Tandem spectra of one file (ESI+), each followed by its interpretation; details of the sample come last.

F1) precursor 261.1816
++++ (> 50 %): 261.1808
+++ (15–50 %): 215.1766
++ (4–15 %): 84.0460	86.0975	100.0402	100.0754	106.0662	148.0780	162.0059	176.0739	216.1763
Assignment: Losses from the precursor: CH2O2 to 215.1766. Small ions: 100.0402 C4H6NO2+. No confident formula. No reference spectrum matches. Elutes at 1.0 min.

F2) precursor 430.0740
++++ (> 50 %): 106.0662 [C7H8N+]
+++ (15–50 %): 107.0686	118.0659 [C8H8N+]	146.0608 [C9H8NO+]	174.0550 [C10H8NO2+]	239.9999 [C6H10NO5S2+]	287.0859 [C15H15N2O2S+]	369.0584 [C15H17N2O5S2+ loss of CH3NO2]
++ (4–15 %): 147.0636	157.0781	158.0263	193.9948 [C5H8NO3S2+]	288.0871	385.0527 [C15H17N2O6S2+ loss of CH3NO]
Assignment: Tentative composition C16H20N3O7S2+. Estimated probability 0.67. Elutes at 1.2 min.

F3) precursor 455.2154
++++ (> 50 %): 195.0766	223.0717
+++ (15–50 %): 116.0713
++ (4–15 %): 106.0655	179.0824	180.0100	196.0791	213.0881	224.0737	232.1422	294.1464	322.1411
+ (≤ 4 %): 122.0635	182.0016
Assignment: Small ions: 116.0713 C5H10NO2+, 106.0655 C7H8N+. No confident formula. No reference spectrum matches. Elutes at 1.2 min.

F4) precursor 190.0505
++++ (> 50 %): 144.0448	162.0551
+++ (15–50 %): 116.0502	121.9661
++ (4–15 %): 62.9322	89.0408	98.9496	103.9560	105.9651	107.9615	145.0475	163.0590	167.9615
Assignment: Losses from the precursor: CO to 162.0551, CH2O2 to 144.0448, C2H2O3 to 116.0502. Tentative formulas, best first: C10H8NO3+ 0.82. If right, neutral C10H7NO3, [M+H]+. Under C10H8NO3+: peaks explained: 162.0551 C9H8NO2+, 144.0448 C9H6NO+, 116.0502 C8H6N+. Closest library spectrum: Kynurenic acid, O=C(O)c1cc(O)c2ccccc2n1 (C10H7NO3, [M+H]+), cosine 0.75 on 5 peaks; too weak to name it. Elutes at 1.4 min.

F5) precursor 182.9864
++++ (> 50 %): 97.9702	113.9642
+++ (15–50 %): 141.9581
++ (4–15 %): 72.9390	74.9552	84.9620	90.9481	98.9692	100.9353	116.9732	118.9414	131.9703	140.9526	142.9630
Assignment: Likely inorganic or metal-containing ion. Estimated probability 0.80. Elutes at 1.5 min.

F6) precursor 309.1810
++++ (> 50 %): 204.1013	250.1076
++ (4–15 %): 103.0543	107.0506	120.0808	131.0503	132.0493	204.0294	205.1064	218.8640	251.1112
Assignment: Tentative composition C16H25N2O4+. This spectrum alone may not be enough to confirm it. Elutes at 1.6 min.

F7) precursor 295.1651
++++ (> 50 %): 295.1657 [C15H23N2O4+ (precursor)]
+++ (15–50 %): 120.0814 [C8H10N+]
++ (4–15 %): 118.0670	128.0491 [C9H6N+]	146.0609 [C9H8NO+]	172.0757	190.0885	208.0962	232.9247	249.1589
Assignment: [M+H]+ of C15H22N2O4; probably H-Tyr-Leu-OH, CC(C)CC(NC(=O)C(N)Cc1ccc(O)cc1)C(=O)O or a near isomer. A better scan would help confirm this. Estimated probability 0.88. Elutes at 1.8 min.
Candidates for C15H22N2O4 [M+H]+, with the chance of each: H-Tyr-Leu-OH, CC(C)CC(NC(=O)C(N)Cc1ccc(O)cc1)C(=O)O, p=0.36; H-Tyr-Ile-OH, CCC(C)C(NC(=O)C(N)Cc1ccc(O)cc1)C(=O)O, p=0.08; not listed, p=0.56

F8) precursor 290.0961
++++ (> 50 %): 140.0169 [C6H6NOS+]
+++ (15–50 %): 98.0070 [C4H4NS+]	106.0655 [C7H8N+]	245.0751 [C13H13N2OS+ loss of CH3NO]	273.0685
++ (4–15 %): 112.0225 [C5H6NS+]	133.0533	141.0203	142.0142	155.0278 [C6H7N2OS+]	158.0280 [C6H8NO2S+]	216.0475	246.0769	274.0717
Assignment: Tentative composition C14H16N3O2S+. Estimated probability 0.67. Elutes at 1.8 min.

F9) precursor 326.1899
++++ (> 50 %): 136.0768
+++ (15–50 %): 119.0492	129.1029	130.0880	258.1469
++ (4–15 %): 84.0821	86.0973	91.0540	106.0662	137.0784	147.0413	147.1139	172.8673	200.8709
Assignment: Small ions: 147.1139 C6H15N2O2+, 136.0768 C8H10NO+, 129.1029 C6H13N2O+, 91.0540 C7H7+, 86.0973 C5H12N+. Possible markers: 136.0768 (tyrosine immonium). Tentative formulas, best first: C16H28N3O2S+ 0.10. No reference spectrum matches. Elutes at 2.2 min.

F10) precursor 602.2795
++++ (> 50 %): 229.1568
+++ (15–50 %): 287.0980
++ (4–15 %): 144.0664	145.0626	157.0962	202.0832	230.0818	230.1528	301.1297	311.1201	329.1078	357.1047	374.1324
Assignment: Tentative composition C24H40N7O11+. A better scan would help confirm this. Elutes at 2.2 min.

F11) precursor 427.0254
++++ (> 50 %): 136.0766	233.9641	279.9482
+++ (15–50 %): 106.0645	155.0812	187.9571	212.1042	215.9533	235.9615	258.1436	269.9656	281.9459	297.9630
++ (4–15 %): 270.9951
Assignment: Small ions: 136.0766 C8H10NO+. Possible markers: 136.0766 (tyrosine immonium). No confident formula. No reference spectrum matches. Elutes at 2.3 min.

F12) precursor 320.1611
++++ (> 50 %): 70.0667	120.0815 [C8H10N+]	217.1337 [C13H17N2O+]
+++ (15–50 %): 173.1293 [C8H17N2O2+]	223.1068
++ (4–15 %): 84.0439 [C4H6NO+]	84.9600	86.0987	87.0564 [C3H7N2O+]	87.1009	121.0844	132.0818 [C9H10N+]	218.1369	245.1286 [C14H17N2O2+ loss of C2H5NO2]
Assignment: Composition C16H22N3O4+; not identified further. Estimated probability 0.99. Elutes at 2.4 min.

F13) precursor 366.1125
++++ (> 50 %): 106.0660 [C7H8N+]
+++ (15–50 %): 164.0533 [C9H10NS+]
++ (4–15 %): 70.0666	79.0551 [C6H7+]	91.0557	107.0692	126.0380 [C6H8NS+]	134.0597 [C8H8NO+]	145.0783	154.0322 [C7H8NOS+]	158.0268 [C6H8NO2S+]	172.0430 [C7H10NO2S+]	187.0550	198.0220 [C8H8NO3S+]
Assignment: C16H20N3O5S+; most likely C16H19N3O5S as [M+H]+. No structure assigned. Likely class: Carboxylic acids and derivatives. Estimated probability 0.89. Elutes at 2.4 min.
Candidates for C16H19N3O5S [M+H]+, with the chance of each: CC1=C(C(=O)O)NC(C(NC(=O)C(N)c2ccccc2)C(=O)O)SC1, p=0.24; CC1CSC2C(NC(=O)C(N)c3ccccc3)C(=O)N2C1(O)C(=O)O, p=0.04; not listed, p=0.72

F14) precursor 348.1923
++++ (> 50 %): 106.0661 [C7H8N+]	118.0665 [C8H8N+]	157.0761 [C10H9N2+]	174.0555 [C10H8NO2+]	188.0709 [C11H10NO2+]
+++ (15–50 %): 112.0223	146.0612 [C9H8NO+]	158.0273	289.1215
++ (4–15 %): 102.0561 [C4H8NO2+]	144.0798	145.0784	158.0810	159.0933
Assignment: C18H26N3O4+; most likely C18H26N3O4 as [M]+. No structure assigned. Likely class: Carboxylic acids and derivatives. A better scan would help confirm this. Estimated probability 0.84. Elutes at 2.4 min.
Candidates for C18H26N3O4 [M]+, with the chance of each: C[N+](C)(C)CC(O)CC(=O)NC(Cc1c[nH]c2ccccc12)C(=O)O (in silico), p=0.15; not listed, p=0.85

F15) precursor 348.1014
++++ (> 50 %): 106.0661 [C7H8N+]	112.0223 [C5H6NS+]	118.0657 [C8H8N+]	157.0770 [C10H9N2+]	158.0278 [C6H8NO2S+]	174.0553 [C10H8NO2+]
+++ (15–50 %): 146.0603 [C9H8NO+]
++ (4–15 %): 91.0554 [C7H7+]	107.0677	119.0496 [C8H7O+]	126.0369 [C6H8NS+]	145.0760 [C9H9N2+]	158.0801	175.0589
Assignment: Tentative composition C16H18N3O4S+. Another ion of the same compound would help confirm this. Estimated probability 0.70. Elutes at 2.5 min.

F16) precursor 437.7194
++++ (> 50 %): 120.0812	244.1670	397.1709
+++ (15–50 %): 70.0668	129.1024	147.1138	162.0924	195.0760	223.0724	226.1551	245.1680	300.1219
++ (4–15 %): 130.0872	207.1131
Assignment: Small ions: 147.1138 C6H15N2O2+, 130.0872 C6H12NO2+, 129.1024 C6H13N2O+, 120.0812 C8H10N+. Possible markers: 120.0812 (phenylalanine immonium). No confident formula. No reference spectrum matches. Elutes at 2.6 min.

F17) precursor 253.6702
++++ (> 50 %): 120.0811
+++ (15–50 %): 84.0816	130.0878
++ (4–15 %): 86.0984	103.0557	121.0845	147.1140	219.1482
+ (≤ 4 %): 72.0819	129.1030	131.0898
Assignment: No confident formula. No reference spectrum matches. Elutes at 2.6 min.

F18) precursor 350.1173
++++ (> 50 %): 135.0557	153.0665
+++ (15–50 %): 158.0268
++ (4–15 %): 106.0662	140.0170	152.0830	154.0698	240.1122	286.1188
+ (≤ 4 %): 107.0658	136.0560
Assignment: Small ions: 153.0665 C7H9N2O2+. Tentative formulas, best first: C16H20N3O4S+ 0.50. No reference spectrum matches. Elutes at 2.7 min.

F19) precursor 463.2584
++++ (> 50 %): 86.0978	173.1292 [C8H17N2O2+]
+++ (15–50 %): 148.0612 [C5H10NO4+]	174.1290 [C12H16N+]	201.1240 [C9H17N2O3+]	203.1039 [C8H15N2O4+]	261.1474
++ (4–15 %): 120.0800	183.1120	216.0946	217.1369 [C10H21N2OS+]	296.1937	341.0594	355.0730
Assignment: Tentative composition C20H39N4O6S+. Estimated probability 0.52. Elutes at 2.8 min.

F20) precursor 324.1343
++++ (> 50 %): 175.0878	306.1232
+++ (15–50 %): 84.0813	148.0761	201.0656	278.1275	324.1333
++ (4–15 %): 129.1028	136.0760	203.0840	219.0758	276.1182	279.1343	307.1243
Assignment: C18H18N3O3+; most likely C18H17N3O3 as [M+H]+. No structure assigned. Elutes at 2.8 min.

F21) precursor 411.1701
++++ (> 50 %): 106.0662 [C7H8N+]
+++ (15–50 %): 177.1022 [C10H13N2O+]
++ (4–15 %): 104.0546	107.0691	118.0657 [C8H8N+]	132.0489 [C5H10NOS+]	146.0594 [C7H6N4+•]	148.0430 [C5H10NO2S+]	149.0577	150.0563 [C8H8NO2+]	178.1029	189.0706	207.0822 [C15H11O+]	277.1042
Assignment: [M+H]+ of C18H26N4O5S; a weak lead is Phe-Asn-Met, CSCCC(NC(=O)C(CC(N)=O)NC(=O)C(N)Cc1ccccc1)C(=O)O or something close to it. A better scan would help confirm this. Estimated probability 0.59. Elutes at 2.9 min.
Candidates for C18H26N4O5S [M+H]+, with the chance of each: Phe-Asn-Met, CSCCC(NC(=O)C(CC(N)=O)NC(=O)C(N)Cc1ccccc1)C(=O)O, p=0.59; not listed, p=0.41

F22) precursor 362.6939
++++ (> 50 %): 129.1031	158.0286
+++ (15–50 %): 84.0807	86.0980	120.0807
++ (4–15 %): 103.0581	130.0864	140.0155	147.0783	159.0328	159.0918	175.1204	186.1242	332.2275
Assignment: Small ions: 159.0918 C10H11N2+, 130.0864 C6H12NO2+, 129.1031 C6H13N2O+, 120.0807 C8H10N+, 84.0807 C5H10N+. Possible markers: 120.0807 (phenylalanine immonium), 84.0807 (lysine or pipecolate immonium). No confident formula. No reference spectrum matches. Elutes at 2.9 min.

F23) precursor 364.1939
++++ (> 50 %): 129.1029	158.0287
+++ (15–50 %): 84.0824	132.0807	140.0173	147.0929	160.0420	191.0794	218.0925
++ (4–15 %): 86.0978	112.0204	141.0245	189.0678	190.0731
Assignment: Small ions: 132.0807 C9H10N+, 129.1029 C6H13N2O+. No confident formula. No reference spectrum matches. Elutes at 2.9 min.

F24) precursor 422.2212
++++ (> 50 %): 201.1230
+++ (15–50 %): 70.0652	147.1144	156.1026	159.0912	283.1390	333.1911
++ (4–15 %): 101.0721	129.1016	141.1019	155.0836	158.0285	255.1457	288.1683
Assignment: Small ions: 156.1026 C8H14NO2+, 70.0652 C4H8N+. Possible markers: 70.0652 (proline immonium). No confident formula. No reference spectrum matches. Elutes at 2.9 min.

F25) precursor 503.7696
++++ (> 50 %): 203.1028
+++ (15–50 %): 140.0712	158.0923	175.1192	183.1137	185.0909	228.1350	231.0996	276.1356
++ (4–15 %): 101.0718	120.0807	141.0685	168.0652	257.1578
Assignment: Small ions: 140.0712 C7H10NO2+, 120.0807 C8H10N+, 101.0718 C4H9N2O+. No confident formula. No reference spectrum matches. Elutes at 2.9 min.

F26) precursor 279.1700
++++ (> 50 %): 120.0812 [C8H10N+]
++ (4–15 %): 86.0976 [C5H12N+]	103.0560	121.0856
+ (≤ 4 %): 118.0456	166.0851
Assignment: [M+H]+ of C15H22N2O3; a weak lead is 2-[[(2S)-2-amino-3-phenylpropanoyl]amino]hexanoic acid, CCCCC(NC(=O)C(N)Cc1ccccc1)C(=O)O or something close to it. Likely class: Carboxylic acids and derivatives. A better scan would help confirm this. Estimated probability 0.52. Elutes at 3.0 min.

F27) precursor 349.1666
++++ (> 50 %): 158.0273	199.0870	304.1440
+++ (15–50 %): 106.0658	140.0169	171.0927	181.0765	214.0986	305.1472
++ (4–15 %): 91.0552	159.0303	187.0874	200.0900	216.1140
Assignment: Small ions: 171.0927 C11H11N2+, 106.0658 C7H8N+, 91.0552 C7H7+. No confident formula. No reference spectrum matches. Elutes at 3.1 min.

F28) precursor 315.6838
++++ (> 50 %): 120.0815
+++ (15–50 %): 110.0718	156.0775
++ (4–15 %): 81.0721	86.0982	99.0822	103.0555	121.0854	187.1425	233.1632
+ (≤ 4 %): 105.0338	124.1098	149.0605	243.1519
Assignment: Small ions: 110.0718 C5H8N3+. Possible markers: 110.0718 (histidine immonium). No confident formula. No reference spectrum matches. Elutes at 3.1 min.

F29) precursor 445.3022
++++ (> 50 %): 86.0977 [C5H12N+]	199.1809 [C11H23N2O+]	219.1330
+++ (15–50 %): 118.0873 [C5H12NO2+]	173.1282 [C8H17N2O2+]	187.1452 [C9H19N2O2+]	201.1232 [C9H17N2O3+]	215.1395 [C10H19N2O3+]	227.1749	229.1165	303.9964	314.2061	358.0351
++ (4–15 %): 220.1338
Assignment: C21H41N4O6+; most likely C21H40N4O6 as [M+H]+. No structure assigned. A better scan would help confirm this. Estimated probability 0.91. Elutes at 3.2 min.

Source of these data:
Organism: Acinonyx jubatus
MS platform: maXis
Preparation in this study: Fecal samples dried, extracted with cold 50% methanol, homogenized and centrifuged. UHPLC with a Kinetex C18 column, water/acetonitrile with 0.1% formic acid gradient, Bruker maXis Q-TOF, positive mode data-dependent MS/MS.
Sample metadata: treatment: diet transition phase 3; material: feces; extract: 50% methanol; method: C18 UHPLC, maXis Q-TOF, positive mode
Project: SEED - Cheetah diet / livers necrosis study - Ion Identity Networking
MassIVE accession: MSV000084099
